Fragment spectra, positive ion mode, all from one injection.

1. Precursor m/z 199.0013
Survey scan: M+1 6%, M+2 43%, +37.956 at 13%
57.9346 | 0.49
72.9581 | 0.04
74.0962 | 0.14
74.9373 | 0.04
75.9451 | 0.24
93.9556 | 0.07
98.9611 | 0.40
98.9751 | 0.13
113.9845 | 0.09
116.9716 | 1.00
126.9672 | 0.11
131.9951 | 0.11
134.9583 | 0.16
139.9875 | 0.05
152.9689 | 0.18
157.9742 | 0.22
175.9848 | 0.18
Reads as inorganic or metal-containing ion. (p = 0.80). It comes off at 759 s. Collision energy 35.

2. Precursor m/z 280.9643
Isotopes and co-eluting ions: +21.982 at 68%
96.9950 | 0.05 CH5O3S+ (C3H6O5P2 lost)
98.9840 | 0.08 H4O4P+ (C4H7O4PS lost)
160.9662 | 0.05 CH6O5PS+ (C3H5O3P lost)
176.9613 | 0.16
182.9872 | 0.44 C4H8O4PS+ (H3PO4 lost)
200.9977 | 1.00 C4H10O5PS+ (HPO3 lost)
280.9643 | 0.12 C4H11O8P2S+ precursor
Best ion formula, uncertain: C4H11O8P2S+. Another ion of the same compound would help confirm this. (p = 0.74). It comes off at 759 s. Collision energy 35.

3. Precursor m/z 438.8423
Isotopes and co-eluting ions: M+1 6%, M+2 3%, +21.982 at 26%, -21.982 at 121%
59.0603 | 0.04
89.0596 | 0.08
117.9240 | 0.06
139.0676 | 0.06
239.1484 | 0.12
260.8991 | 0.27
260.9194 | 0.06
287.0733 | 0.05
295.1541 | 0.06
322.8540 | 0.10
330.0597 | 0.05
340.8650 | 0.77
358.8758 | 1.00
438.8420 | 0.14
Reads as inorganic or metal-containing ion. (p = 0.80). It comes off at 759 s. Collision energy 35.

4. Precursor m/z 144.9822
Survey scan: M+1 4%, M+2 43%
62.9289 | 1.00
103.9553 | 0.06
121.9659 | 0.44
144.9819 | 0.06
Reads as inorganic or metal-containing ion. (p = 0.80). It comes off at 758 s. Collision energy 35.

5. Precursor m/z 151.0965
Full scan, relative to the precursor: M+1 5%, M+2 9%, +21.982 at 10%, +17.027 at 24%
42.0338 | 0.03
45.0334 | 1.00 C2H5O+ (C4H10O3 lost)
89.0595 | 0.13 C4H9O2+ (C2H6O2 lost)
[M+H]+ of C6H14O4; best candidate, uncertain: Triethylene glycol, OCCOCCOCCO. (p = 0.54). It comes off at 758 s. Collision energy 35.
Possible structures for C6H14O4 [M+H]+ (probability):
  Triethylene glycol, OCCOCCOCCO 0.54
  other 0.46

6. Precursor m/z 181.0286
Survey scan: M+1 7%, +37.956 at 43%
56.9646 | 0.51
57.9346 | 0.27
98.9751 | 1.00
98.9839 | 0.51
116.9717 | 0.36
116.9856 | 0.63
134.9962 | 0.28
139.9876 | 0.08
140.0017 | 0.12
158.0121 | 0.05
Reads as inorganic or metal-containing ion. (p = 0.80). It comes off at 758 s. Collision energy 35.

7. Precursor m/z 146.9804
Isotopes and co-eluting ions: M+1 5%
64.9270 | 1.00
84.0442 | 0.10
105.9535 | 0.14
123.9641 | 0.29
Reads as inorganic or metal-containing ion. (p = 0.80). It comes off at 758 s. Collision energy 35.

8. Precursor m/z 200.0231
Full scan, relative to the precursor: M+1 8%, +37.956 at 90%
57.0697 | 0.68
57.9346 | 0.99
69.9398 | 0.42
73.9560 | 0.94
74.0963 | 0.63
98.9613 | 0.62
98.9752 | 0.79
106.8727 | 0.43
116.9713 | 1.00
Reads as inorganic or metal-containing ion. (p = 0.80). It comes off at 759 s. Collision energy 35.

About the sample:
Source: Homo sapiens
Acquired on: Thermo Orbitrap Fusion Lumos Tribrid
Treatment: rapamycin (mTOR inhibitor)
Material: CAR-T cells
Health: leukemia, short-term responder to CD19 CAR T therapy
Method: HILIC positive mode
Sample metadata: outcome: Short term responders
Dataset: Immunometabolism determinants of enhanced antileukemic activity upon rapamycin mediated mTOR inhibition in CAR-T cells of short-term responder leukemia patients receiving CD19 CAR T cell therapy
